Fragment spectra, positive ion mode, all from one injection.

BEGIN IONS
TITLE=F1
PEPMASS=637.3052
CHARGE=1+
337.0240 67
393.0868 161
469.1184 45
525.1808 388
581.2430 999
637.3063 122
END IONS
Ion formula probably C33H51O8P2+. Another ion of the same compound would help confirm this. Estimated probability 0.71. tR 7.9 min.
Assigned peaks: 337.0240 C11H15O8P2+; 393.0868 C15H23O8P2+; 469.1184 C21H27O8P2+ loss of C12H24; 525.1808 C25H35O8P2+ loss of C8H16; 581.2430 C29H43O8P2+ loss of C4H8; 637.3063 precursor

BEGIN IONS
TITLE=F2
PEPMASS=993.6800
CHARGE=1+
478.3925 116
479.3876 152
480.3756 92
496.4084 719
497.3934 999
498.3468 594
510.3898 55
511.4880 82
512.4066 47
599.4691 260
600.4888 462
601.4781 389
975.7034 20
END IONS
Ion formula probably C48H101N2O14P2+. The selected precursor is its M+2 isotope peak. Estimated probability 0.58. tR 7.6 min.

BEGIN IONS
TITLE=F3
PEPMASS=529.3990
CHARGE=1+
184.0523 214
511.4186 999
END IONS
Ion formula probably C32H53N2O4+. A better scan would help confirm this. Some main peaks are unassigned, so the spectrum may be mixed. tR 8.0 min.

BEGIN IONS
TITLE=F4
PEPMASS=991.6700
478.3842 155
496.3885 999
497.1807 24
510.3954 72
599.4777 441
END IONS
Composition C48H101N2O14P2+; not identified further. A better scan would help confirm this. Estimated probability 0.94. tR 7.6 min.
Assigned peaks: 510.3954 C33H52NO3+

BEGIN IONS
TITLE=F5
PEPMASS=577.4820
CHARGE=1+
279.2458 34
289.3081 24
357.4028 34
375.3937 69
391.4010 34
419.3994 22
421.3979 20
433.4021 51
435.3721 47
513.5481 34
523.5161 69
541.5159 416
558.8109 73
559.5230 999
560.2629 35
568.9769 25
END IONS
Composition C36H65O5+; not identified further. A better scan would help confirm this. Some main peaks are unassigned, so the spectrum may be mixed. tR 8.5 min.

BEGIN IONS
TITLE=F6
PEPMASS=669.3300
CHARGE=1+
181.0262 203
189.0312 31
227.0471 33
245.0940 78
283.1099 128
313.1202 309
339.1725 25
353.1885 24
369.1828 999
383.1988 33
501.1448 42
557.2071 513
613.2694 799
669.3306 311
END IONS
Losses from the precursor: C4H8 to 613.2694. Ranked ion formulas (unconfirmed): C34H55O9P2+ (score 0.10, explains 100%). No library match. tR 8.3 min.

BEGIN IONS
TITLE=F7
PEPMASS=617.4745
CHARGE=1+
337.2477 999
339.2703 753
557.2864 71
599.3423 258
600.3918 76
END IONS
Ion formula probably C36H66NaO6+. A better scan would help confirm this. tR 8.7 min.

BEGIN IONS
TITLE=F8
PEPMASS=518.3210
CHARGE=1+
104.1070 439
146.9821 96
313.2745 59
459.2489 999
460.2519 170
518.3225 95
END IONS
Probably LPC 16:0, C24H50NO7P, as [M+Na]+. Estimated probability 0.72. tR 7.5 min.
Assigned peaks: 104.1070 C5H14NO+; 146.9821 C2H5NaO4P+; 313.2745 C19H37O3+; 459.2489 C21H41NaO7P+ loss of C3H9N; 518.3225 precursor

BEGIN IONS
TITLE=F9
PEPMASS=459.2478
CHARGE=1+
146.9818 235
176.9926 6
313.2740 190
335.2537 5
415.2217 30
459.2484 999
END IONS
Tentatively C=COP(=O)(O)OCC(O)COC(=O)CCCCCCCCCCCCCCC or a related isomer (C21H41O7P, [M+Na]+). Class: Glycerophospholipids. Estimated probability 0.51. tR 7.6 min.
Assigned peaks: 146.9818 C2H5NaO4P+; 313.2740 C19H37O3+ loss of C2H4NaO4P; 415.2217 C19H37NaO6P+ loss of C2H4O; 459.2484 precursor
Ranked candidates for C21H41O7P [M+Na]+: C=COP(=O)(O)OCC(O)COC(=O)CCCCCCCCCCCCCCC (25%); CCCCCCCCCCCCCCCC(=O)OCC(O)COP1(=O)OCCO1 (in silico) (10%); something else (65%)

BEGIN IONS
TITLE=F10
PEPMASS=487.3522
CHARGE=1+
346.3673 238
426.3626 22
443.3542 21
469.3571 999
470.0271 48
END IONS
Ion formula probably C29H47N2O4+. A better scan would help confirm this. Some main peaks are unassigned, so the spectrum may be mixed. tR 8.1 min.

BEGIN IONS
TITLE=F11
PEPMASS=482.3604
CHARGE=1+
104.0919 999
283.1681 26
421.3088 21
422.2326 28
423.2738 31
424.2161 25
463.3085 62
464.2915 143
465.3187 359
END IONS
Ion formula probably C24H53NO6P+. A better scan would help confirm this. tR 8.3 min.

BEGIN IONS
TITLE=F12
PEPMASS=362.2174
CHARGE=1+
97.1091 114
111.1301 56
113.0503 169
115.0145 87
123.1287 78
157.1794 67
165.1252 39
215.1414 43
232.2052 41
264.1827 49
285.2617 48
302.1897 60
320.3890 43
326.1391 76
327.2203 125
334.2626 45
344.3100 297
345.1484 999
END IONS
Composition C17H32NO7+; not identified further. A better scan would help confirm this. tR 7.5 min.

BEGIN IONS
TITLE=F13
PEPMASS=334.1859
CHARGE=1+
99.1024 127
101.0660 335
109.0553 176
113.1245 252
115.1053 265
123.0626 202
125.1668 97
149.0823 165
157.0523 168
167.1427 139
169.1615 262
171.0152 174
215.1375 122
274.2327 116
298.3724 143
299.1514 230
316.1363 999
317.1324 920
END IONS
Composition C15H28NO7+; not identified further. A better scan would help confirm this. tR 7.2 min.

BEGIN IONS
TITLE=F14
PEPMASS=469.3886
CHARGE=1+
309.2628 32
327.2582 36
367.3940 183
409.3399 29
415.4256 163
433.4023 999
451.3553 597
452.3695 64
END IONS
Ion formula probably C28H53O5+. A better scan would help confirm this. Some main peaks are unassigned, so the spectrum may be mixed. tR 7.2 min.

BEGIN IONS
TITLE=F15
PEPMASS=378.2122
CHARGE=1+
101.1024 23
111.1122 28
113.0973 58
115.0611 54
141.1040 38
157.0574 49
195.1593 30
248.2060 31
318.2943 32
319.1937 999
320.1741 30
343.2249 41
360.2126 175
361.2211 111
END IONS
Ion formula probably C17H32NO8+. A better scan would help confirm this. Some main peaks are unassigned, so the spectrum may be mixed. tR 8.2 min.

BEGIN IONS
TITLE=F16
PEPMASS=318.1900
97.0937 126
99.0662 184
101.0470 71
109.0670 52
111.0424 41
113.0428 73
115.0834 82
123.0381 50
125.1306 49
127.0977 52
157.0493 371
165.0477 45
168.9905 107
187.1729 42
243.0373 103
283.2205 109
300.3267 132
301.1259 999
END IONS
Composition C15H28NO6+; not identified further. A better scan would help confirm this. tR 7.4 min.

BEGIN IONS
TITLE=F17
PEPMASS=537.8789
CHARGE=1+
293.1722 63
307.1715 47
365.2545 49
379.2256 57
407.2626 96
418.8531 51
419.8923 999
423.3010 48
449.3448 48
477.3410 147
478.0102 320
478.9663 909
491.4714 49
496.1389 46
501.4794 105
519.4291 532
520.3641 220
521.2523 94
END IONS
Reads as inorganic or metal-containing ion. A better scan would help confirm this. Estimated probability 0.78. tR 7.3 min.

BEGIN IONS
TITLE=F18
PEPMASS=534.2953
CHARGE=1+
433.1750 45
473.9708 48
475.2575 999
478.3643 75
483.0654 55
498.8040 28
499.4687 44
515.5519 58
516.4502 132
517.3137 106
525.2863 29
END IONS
Probably LPC 16:0, C24H50NO7P, as [M+K]+. A better scan would help confirm this. Estimated probability 0.74. tR 7.7 min.
Assigned peaks: 433.1750 C18H35KO7P+ loss of C6H15N; 475.2575 C22H45KO6P+ loss of C2H5NO

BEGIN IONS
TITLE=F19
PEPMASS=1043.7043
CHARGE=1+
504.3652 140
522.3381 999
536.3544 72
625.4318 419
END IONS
Composition C52H105N2O14P2+; not identified further. A better scan would help confirm this. Some main peaks are unassigned, so the spectrum may be mixed. tR 7.9 min.

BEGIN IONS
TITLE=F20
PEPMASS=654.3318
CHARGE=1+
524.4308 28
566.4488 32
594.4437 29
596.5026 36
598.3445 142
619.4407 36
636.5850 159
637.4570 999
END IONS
Ion formula probably C33H54NO8P2+. A better scan would help confirm this. Some main peaks are unassigned, so the spectrum may be mixed. tR 8.2 min.

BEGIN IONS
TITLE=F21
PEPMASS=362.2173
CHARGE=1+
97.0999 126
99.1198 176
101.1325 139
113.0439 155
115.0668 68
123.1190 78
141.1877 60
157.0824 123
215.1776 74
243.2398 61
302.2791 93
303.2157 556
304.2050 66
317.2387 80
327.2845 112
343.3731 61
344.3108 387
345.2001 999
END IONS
Composition C17H32NO7+; not identified further. A better scan would help confirm this. tR 8.3 min.

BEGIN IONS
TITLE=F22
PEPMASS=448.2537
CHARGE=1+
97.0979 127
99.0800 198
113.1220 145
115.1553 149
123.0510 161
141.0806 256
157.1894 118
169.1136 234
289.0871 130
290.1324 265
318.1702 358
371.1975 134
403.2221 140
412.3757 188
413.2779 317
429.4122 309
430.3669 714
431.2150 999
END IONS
Ion formula probably C21H38NO9+. tR 8.5 min.

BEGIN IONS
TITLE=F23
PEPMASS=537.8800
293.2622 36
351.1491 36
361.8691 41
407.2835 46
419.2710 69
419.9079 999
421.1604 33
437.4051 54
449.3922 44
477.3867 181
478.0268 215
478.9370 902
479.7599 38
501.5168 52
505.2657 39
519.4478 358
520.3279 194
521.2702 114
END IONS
Reads as inorganic or metal-containing ion. A better scan would help confirm this. Estimated probability 0.78. tR 8.4 min.

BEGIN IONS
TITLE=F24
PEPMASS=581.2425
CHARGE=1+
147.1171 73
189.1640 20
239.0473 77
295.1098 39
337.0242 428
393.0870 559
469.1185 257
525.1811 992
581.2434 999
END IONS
Losses from the precursor: C4H8 to 525.1811. By mass alone: 147.1171 C11H15+. Ranked ion formulas (unconfirmed): C29H43O8P2+ (score 0.16, explains 100%). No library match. tR 8.0 min.

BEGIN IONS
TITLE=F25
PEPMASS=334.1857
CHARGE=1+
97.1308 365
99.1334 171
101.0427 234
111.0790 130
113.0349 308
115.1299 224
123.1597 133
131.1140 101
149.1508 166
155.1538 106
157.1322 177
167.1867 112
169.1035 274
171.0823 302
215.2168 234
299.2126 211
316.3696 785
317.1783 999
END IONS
Composition C15H28NO7+; not identified further. A better scan would help confirm this. tR 7.9 min.

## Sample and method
Organism or sample type: Homo sapiens
Mass spectrometer: LTQ Velos ETD
Clinical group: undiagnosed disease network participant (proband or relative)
Material: blood plasma
Method: LC-MS/MS lipidomics, positive mode
Dataset: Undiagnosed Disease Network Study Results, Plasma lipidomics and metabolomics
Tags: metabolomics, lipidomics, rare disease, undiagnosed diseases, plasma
